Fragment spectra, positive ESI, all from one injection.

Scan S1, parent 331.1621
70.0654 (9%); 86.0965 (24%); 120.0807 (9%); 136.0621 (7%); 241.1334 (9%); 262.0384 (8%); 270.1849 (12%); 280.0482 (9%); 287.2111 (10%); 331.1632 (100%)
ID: Tentative composition C16H24N2NaO4+. Retention time: 2.3 min.
Candidates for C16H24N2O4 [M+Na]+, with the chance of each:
- Bestatin, CC(C)CC(NC(=O)C(O)C(N)Cc1ccccc1)C(=O)O (17%)
- other (83%)
Assigned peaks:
- 70.0654 C4H8N+
- 86.0965 C5H12N+
- 120.0807 C8H10N+
- 136.0621 C7H8N2O+•
- 241.1334 C15H17N2O+ loss of CH7NaO3
- 331.1632 C16H24N2NaO4+ (precursor)

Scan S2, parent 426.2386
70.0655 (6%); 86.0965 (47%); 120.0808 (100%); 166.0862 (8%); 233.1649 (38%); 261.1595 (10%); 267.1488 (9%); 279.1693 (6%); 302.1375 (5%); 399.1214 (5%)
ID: Tentatively Leu-Phe-Phe, CC(C)CC(N)C(=O)NC(Cc1ccccc1)C(=O)NC(Cc1ccccc1)C(=O)O or a related isomer (C24H31N3O4, [M+H]+). Retention time: 2.6 min.
Candidates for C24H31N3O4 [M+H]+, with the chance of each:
- Phe-Leu-Phe, CC(C)CC(NC(=O)C(N)Cc1ccccc1)C(=O)NC(Cc1ccccc1)C(=O)O (25%)
- Leu-Phe-Phe, CC(C)CC(N)C(=O)NC(Cc1ccccc1)C(=O)NC(Cc1ccccc1)C(=O)O (14%)
- Phe-Phe-Leu, CC(C)CC(NC(=O)C(Cc1ccccc1)NC(=O)C(N)Cc1ccccc1)C(=O)O (4%)
- Phe-Ile-Phe, CCC(C)C(NC(=O)C(N)Cc1ccccc1)C(=O)NC(Cc1ccccc1)C(=O)O (3%)
- other (54%)
Assigned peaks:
- 70.0655 C4H8N+
- 86.0965 C5H12N+
- 120.0808 C8H10N+
- 166.0862 C9H12NO2+
- 233.1649 C14H21N2O+ loss of C10H11NO3
- 261.1595 C15H21N2O2+ loss of C9H11NO2
- 267.1488 C17H19N2O+ loss of C7H13NO3
- 279.1693 C15H23N2O3+ loss of C9H9NO
- 302.1375 C17H20NO4+ loss of C7H12N2

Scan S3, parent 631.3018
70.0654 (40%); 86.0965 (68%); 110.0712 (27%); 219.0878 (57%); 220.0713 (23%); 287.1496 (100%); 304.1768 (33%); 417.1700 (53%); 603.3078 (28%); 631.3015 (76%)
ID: Tentative formulas, best first: C24H47N4O15+ (score 0.40, explains 94%); C37H39N6O4+ (score 0.09, explains 97%). Precursor loses CO to 603.3078. By mass alone: 110.0712 C5H8N3+, 86.0965 C5H12N+, 70.0654 C4H8N+. Retention time: 2.6 min.

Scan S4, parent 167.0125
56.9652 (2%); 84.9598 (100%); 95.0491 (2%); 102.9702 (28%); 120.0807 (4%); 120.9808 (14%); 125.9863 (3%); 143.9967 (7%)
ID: Reads as inorganic or metal-containing ion. Retention time: 2.5 min.

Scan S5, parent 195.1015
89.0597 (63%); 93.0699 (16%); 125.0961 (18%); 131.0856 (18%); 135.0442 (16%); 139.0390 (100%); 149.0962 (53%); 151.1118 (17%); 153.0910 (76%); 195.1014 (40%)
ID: Ion formula C11H15O3+; adduct and structure open. A better scan would help confirm this. Retention time: 2.5 min.
Assigned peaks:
- 93.0699 C7H9+ loss of C4H6O3
- 125.0961 C8H13O+ loss of C3H2O2
- 131.0856 C10H11+ loss of CH2O2 + H2O
- 135.0442 C8H7O2+ loss of C3H8O
- 139.0390 C7H7O3+ loss of C4H8
- 149.0962 C10H13O+ loss of CH2O2
- 151.1118 C10H15O+ loss of CO2
- 153.0910 C9H13O2+ loss of C2H2O
- 195.1014 C11H15O3+ (precursor)

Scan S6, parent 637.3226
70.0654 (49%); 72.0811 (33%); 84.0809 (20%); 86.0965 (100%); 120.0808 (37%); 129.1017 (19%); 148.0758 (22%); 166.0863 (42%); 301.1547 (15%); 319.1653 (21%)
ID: Likely formula C17H22N2O4 ([2M+H]+, ion C34H45N4O8+). This ion alone may not settle the call. Retention time: 2.5 min.
Assigned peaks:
- 70.0654 C4H8N+
- 72.0811 C4H10N+
- 84.0809 C5H10N+
- 86.0965 C5H12N+
- 120.0808 C8H10N+
- 129.1017 C6H13N2O+
- 148.0758 C9H10NO+
- 166.0863 C9H12NO2+
- 301.1547 C17H21N2O3+
- 319.1653 C17H23N2O4+

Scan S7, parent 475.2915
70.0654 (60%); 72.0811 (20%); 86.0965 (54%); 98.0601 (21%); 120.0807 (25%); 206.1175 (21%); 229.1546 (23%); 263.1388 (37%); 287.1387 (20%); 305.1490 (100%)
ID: Likely formula C25H38N4O5 ([M+H]+, ion C25H39N4O5+). A better scan would help confirm this. Retention time: 2.4 min.
Candidates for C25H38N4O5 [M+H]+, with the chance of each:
- CCC(C)C(NC(=O)C1CCCN1C(=O)C(Cc1ccccc1)NC(=O)C(N)C(C)C)C(=O)O (in silico) (6%)
- CC(C)CC(NC(=O)C1CCCN1C(=O)C(Cc1ccccc1)NC(=O)C(N)C(C)C)C(=O)O (in silico) (6%)
- other (88%)
Assigned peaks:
- 70.0654 C4H8N+
- 72.0811 C4H10N+
- 86.0965 C5H12N+
- 98.0601 C5H8NO+
- 120.0807 C8H10N+
- 206.1175 C12H16NO2+
- 229.1546 C11H21N2O3+
- 263.1388 C14H19N2O3+
- 287.1387 C16H19N2O3+ loss of C9H20N2O2
- 305.1490 C16H21N2O4+ loss of C9H18N2O

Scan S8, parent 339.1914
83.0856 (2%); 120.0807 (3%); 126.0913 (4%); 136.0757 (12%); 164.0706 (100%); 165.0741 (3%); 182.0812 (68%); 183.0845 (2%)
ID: Tentative composition C20H28NaO3+. This ion alone may not settle the call. Much of the strong signal is not assigned to this ion. Retention time: 2.4 min.

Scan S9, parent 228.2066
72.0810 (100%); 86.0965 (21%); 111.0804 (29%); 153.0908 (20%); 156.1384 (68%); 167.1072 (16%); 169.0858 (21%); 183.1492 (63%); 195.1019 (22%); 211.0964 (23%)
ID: Ion formula C12H26N3O+; adduct and structure open. A better scan would help confirm this. Retention time: 2.5 min.
Assigned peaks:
- 72.0810 C4H10N+ loss of C8H16N2O
- 86.0965 C5H12N+ loss of C7H14N2O
- 111.0804 C7H11O+ loss of C5H15N3
- 156.1384 C9H18NO+ loss of C3H8N2
- 183.1492 C10H19N2O+ loss of C2H7N

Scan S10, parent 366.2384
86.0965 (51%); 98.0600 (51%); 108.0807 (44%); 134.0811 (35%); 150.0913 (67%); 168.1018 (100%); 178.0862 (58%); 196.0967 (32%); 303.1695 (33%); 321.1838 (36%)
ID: Tentative formulas, best first: C19H32N3O4+ (score 0.34, explains 86%). By mass alone: 150.0913 C9H12NO+, 134.0811 C5H12NO3+, 108.0807 C7H10N+, 98.0600 C5H8NO+, 86.0965 C5H12N+. Retention time: 2.6 min.

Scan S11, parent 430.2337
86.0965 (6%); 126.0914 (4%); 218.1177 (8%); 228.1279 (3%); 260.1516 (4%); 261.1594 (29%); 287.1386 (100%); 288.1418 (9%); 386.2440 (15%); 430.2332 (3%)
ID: Tentative composition C23H32N3O5+. Retention time: 2.3 min.
Assigned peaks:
- 86.0965 C5H12N+
- 218.1177 C13H16NO2+
- 261.1594 C15H21N2O2+ loss of C8H11NO3
- 287.1386 C16H19N2O3+ loss of C7H13NO2
- 386.2440 C22H32N3O3+ loss of CO2
- 430.2332 C23H32N3O5+ (precursor)

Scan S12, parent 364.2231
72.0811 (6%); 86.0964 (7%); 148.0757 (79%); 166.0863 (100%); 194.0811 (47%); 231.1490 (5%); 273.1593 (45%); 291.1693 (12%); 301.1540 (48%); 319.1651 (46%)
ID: Likely formula C19H29N3O4 ([M+H]+, ion C19H30N3O4+). A better scan would help confirm this. Retention time: 2.5 min.
Candidates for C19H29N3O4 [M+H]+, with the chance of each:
- COC(=O)C(CC(C)C)NC(=O)C(Cc1ccccc1)NC(=O)C(C)N (in silico) (11%)
- other (89%)
Assigned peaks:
- 72.0811 C4H10N+
- 86.0964 C5H12N+
- 148.0757 C9H10NO+
- 166.0863 C9H12NO2+ loss of C10H18N2O2
- 194.0811 C10H12NO3+ loss of C9H18N2O
- 231.1490 C14H19N2O+ loss of C5H11NO3
- 273.1593 C16H21N2O2+ loss of C3H9NO2
- 291.1693 C16H23N2O3+ loss of C3H7NO
- 301.1540 C17H21N2O3+ loss of C2H9NO
- 319.1651 C17H23N2O4+ loss of C2H7N

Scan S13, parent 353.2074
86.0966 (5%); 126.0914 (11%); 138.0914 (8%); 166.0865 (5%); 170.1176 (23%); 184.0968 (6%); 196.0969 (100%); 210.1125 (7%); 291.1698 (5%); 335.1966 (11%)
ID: Likely formula C18H28N2O5 ([M+H]+, ion C18H29N2O5+). Retention time: 2.3 min.
Assigned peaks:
- 86.0966 C5H12N+
- 126.0914 C7H12NO+
- 138.0914 C8H12NO+
- 166.0865 C9H12NO2+ loss of C9H17NO3
- 170.1176 C9H16NO2+ loss of C9H13NO3
- 184.0968 C9H14NO3+ loss of C9H15NO2
- 196.0969 C10H14NO3+ loss of C8H15NO2
- 210.1125 C11H16NO3+ loss of C7H13NO2
- 291.1698 C16H23N2O3+ loss of C2H6O2
- 335.1966 C18H27N2O4+ loss of H2O

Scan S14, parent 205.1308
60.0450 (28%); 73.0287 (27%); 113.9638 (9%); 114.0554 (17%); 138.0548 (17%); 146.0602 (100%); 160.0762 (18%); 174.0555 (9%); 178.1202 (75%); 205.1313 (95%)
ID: Tentative composition C10H18N2NaO+. A better scan would help confirm this. Retention time: 2.5 min.

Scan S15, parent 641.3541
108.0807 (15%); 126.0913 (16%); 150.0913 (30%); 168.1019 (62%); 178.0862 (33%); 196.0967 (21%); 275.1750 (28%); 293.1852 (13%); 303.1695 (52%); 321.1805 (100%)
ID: Tentative composition C34H49N4O8+. This ion alone may not settle the call. Retention time: 2.6 min.
Assigned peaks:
- 108.0807 C7H10N+
- 126.0913 C7H12NO+
- 150.0913 C9H12NO+
- 168.1019 C9H14NO2+
- 178.0862 C10H12NO2+
- 196.0967 C10H14NO3+
- 275.1750 C16H23N2O2+
- 293.1852 C16H25N2O3+
- 303.1695 C17H23N2O3+
- 321.1805 C17H25N2O4+

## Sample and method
Source given for the study: environmental samples
Mass spectrometer: Q Exactive
Preparation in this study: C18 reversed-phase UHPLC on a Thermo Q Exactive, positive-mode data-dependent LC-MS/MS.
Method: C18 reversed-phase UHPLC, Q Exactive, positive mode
Data set: EMP 500 Metabolomics
Tags: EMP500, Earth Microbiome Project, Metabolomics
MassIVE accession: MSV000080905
